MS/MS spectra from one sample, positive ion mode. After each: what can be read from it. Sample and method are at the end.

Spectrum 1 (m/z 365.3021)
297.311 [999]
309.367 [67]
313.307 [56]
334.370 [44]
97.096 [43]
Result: Best ion formula, uncertain: C23H41O3+. A better scan would help confirm this. Some main peaks are unassigned, so the spectrum may be mixed. tR 1849 s.

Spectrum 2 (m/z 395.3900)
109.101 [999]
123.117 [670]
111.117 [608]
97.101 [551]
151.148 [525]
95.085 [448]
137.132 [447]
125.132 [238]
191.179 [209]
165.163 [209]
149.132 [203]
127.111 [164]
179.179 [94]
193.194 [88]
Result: Likely formula C26H50O2 ([M+H]+, ion C26H51O2+). (p = 0.80). tR 1848 s.
Assigned peaks: 95.085 C7H11+; 97.101 C7H13+; 109.101 C8H13+; 111.117 C8H15+; 123.117 C9H15+; 125.132 C9H17+; 127.111 C8H15O+; 137.132 C10H17+; 149.132 C11H17+; 151.148 C11H19+; 165.163 C12H21+; 179.179 C13H23+; 191.179 C14H23+; 193.194 C14H25+

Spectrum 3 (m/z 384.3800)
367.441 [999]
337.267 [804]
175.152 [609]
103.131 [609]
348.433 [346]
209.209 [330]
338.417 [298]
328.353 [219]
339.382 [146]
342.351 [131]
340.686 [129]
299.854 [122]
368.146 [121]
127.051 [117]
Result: Best ion formula, uncertain: C24H50NO2+. A better scan would help confirm this. Some main peaks are unassigned, so the spectrum may be mixed. tR 1876 s.

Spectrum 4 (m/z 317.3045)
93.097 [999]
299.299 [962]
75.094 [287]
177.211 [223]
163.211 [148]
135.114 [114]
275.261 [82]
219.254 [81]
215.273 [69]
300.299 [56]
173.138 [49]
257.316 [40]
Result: Ion formula C19H41O3+; adduct and structure open. A better scan would help confirm this. Some main peaks are unassigned, so the spectrum may be mixed. tR 1797 s.

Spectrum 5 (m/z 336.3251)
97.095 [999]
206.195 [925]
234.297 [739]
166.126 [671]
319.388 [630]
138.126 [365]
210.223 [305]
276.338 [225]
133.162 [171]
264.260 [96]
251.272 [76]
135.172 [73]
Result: Best ion formula, uncertain: C22H42NO+. A better scan would help confirm this. Some main peaks are unassigned, so the spectrum may be mixed. tR 1843 s.

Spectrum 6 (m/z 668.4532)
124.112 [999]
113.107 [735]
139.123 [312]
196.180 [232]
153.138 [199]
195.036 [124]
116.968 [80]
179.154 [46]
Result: Fragments with one fitting formula: 153.138 C9H17N2+, 139.123 C8H15N2+, 124.112 C8H14N+, 113.107 C6H13N2+. Formula: undetermined. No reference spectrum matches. tR 1817 s.

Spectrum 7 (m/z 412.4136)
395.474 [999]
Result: Best ion formula, uncertain: C26H54NO2+. Some main peaks are unassigned, so the spectrum may be mixed. tR 1854 s.

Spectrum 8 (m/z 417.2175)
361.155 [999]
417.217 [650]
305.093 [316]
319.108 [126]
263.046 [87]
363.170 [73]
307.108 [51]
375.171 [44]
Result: Precursor loses C4H8 to 361.155. Tentative formulas, best first: C24H34O4P+, score 0.27. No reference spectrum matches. tR 1808 s.

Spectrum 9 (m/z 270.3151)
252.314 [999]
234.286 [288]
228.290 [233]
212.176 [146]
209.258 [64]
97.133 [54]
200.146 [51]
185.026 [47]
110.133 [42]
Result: Best ion formula, uncertain: C18H40N+. Some main peaks are unassigned, so the spectrum may be mixed. tR 1855 s.

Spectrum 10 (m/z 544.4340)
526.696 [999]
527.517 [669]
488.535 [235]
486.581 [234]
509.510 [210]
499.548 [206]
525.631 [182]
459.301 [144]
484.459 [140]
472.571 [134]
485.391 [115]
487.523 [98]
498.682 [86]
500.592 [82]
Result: Best ion formula, uncertain: C34H58NO4+. A better scan would help confirm this. Some main peaks are unassigned, so the spectrum may be mixed. tR 1833 s.

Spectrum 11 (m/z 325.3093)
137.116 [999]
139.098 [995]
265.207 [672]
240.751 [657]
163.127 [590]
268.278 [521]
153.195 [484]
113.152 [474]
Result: Ion formula C21H41O2+; adduct and structure open. A better scan would help confirm this. Some main peaks are unassigned, so the spectrum may be mixed. tR 1861 s.

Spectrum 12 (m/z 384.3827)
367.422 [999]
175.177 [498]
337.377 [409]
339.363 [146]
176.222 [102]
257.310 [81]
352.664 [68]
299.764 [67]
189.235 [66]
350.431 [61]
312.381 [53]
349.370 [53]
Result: Best ion formula, uncertain: C24H50NO2+. tR 1811 s.

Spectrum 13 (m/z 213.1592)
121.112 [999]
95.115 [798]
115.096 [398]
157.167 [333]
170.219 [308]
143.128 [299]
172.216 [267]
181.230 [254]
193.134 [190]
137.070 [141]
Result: Ion formula C11H21N2O2+; adduct and structure open. A better scan would help confirm this. Some main peaks are unassigned, so the spectrum may be mixed. tR 1805 s.

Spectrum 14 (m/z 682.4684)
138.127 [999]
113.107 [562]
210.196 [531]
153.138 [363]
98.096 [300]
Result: Fragments with one fitting formula: 153.138 C9H17N2+, 138.127 C9H16N+, 113.107 C6H13N2+, 98.096 C6H12N+. Formula: undetermined. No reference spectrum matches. tR 1815 s.

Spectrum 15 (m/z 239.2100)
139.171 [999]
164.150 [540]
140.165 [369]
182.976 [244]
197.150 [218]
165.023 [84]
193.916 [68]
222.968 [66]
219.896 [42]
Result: Ion formula C14H27N2O+; adduct and structure open. A better scan would help confirm this. Some main peaks are unassigned, so the spectrum may be mixed. tR 1828 s.

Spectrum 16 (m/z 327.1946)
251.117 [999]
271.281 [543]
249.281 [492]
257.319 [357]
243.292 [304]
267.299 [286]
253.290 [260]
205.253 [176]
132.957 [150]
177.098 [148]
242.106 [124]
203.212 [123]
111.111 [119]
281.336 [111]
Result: Ion formula C21H27O3+; adduct and structure open. A better scan would help confirm this. tR 1804 s.

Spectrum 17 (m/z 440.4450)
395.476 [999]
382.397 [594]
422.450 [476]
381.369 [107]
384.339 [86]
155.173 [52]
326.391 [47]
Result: Best ion formula, uncertain: C28H58NO2+. A better scan would help confirm this. Some main peaks are unassigned, so the spectrum may be mixed. tR 1858 s.

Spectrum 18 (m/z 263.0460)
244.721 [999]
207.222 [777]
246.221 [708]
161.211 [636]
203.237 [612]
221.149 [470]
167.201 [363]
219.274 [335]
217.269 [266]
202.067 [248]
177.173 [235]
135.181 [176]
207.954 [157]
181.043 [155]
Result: Best ion formula, uncertain: C13H12O4P+. A better scan would help confirm this. Some main peaks are unassigned, so the spectrum may be mixed. tR 1824 s.

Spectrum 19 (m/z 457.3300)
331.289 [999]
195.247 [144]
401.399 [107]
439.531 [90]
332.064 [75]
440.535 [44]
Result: Best ion formula, uncertain: C29H45O4+. A better scan would help confirm this. Some main peaks are unassigned, so the spectrum may be mixed. tR 1827 s.

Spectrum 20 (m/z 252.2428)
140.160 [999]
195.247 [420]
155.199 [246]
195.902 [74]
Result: Ion formula C15H30N3+; adduct and structure open. A better scan would help confirm this. Some main peaks are unassigned, so the spectrum may be mixed. tR 1837 s.

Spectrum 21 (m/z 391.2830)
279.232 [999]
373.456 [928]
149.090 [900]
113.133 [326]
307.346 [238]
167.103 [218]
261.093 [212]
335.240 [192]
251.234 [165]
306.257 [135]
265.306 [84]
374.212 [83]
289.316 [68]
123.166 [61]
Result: Best ion formula, uncertain: C24H39O4+. Some main peaks are unassigned, so the spectrum may be mixed. tR 1873 s.

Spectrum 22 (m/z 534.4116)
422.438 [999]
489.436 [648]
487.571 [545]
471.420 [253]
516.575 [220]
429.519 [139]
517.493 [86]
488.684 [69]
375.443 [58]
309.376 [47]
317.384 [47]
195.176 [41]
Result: Best ion formula, uncertain: C30H57NNaO5+. A better scan would help confirm this. tR 1807 s.

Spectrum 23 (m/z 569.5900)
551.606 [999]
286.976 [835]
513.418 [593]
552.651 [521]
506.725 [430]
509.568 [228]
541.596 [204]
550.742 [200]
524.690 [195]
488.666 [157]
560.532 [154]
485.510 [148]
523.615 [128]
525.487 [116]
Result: Precursor loses CO to 541.596, C2H4O2 to 509.568. Formula: undetermined. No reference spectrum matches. tR 1850 s.

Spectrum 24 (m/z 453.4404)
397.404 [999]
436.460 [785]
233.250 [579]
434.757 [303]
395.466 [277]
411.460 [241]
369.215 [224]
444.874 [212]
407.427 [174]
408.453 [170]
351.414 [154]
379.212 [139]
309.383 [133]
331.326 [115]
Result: Best ion formula, uncertain: C28H57N2O2+. Another ion of the same compound would help confirm this. tR 1853 s.

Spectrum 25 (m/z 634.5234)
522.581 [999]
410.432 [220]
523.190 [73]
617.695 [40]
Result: Reads as inorganic or metal-containing ion. A better scan would help confirm this. (p = 0.78). tR 1803 s.

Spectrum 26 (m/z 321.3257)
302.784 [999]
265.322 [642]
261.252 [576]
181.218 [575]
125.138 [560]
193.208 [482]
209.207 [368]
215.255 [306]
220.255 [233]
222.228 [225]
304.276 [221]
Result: Best ion formula, uncertain: C21H41N2+. A better scan would help confirm this. Some main peaks are unassigned, so the spectrum may be mixed. tR 1867 s.

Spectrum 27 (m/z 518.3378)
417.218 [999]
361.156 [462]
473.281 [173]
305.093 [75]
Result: Precursor loses C2H7N to 473.281. Tentative formulas, best first: C30H49NO4P+, score 0.27. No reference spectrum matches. tR 1811 s.

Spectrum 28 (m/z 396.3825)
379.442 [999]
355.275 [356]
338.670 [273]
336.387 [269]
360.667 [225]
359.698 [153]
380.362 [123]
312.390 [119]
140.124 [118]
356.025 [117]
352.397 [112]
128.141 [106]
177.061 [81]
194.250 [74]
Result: Best ion formula, uncertain: C25H50NO2+. A better scan would help confirm this. Some main peaks are unassigned, so the spectrum may be mixed. tR 1838 s.

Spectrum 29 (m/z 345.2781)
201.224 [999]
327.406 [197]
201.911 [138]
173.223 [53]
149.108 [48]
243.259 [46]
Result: Best ion formula, uncertain: C23H37O2+. A better scan would help confirm this. Some main peaks are unassigned, so the spectrum may be mixed. tR 1849 s.

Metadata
Species: Homo sapiens
MS platform: LTQ Orbitrap Velos
Study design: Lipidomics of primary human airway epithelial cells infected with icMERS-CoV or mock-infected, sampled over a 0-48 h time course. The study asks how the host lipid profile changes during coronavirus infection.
Material: primary human airway epithelial cells
Treatment: icMERS-CoV infection
Time: 12 h
Method: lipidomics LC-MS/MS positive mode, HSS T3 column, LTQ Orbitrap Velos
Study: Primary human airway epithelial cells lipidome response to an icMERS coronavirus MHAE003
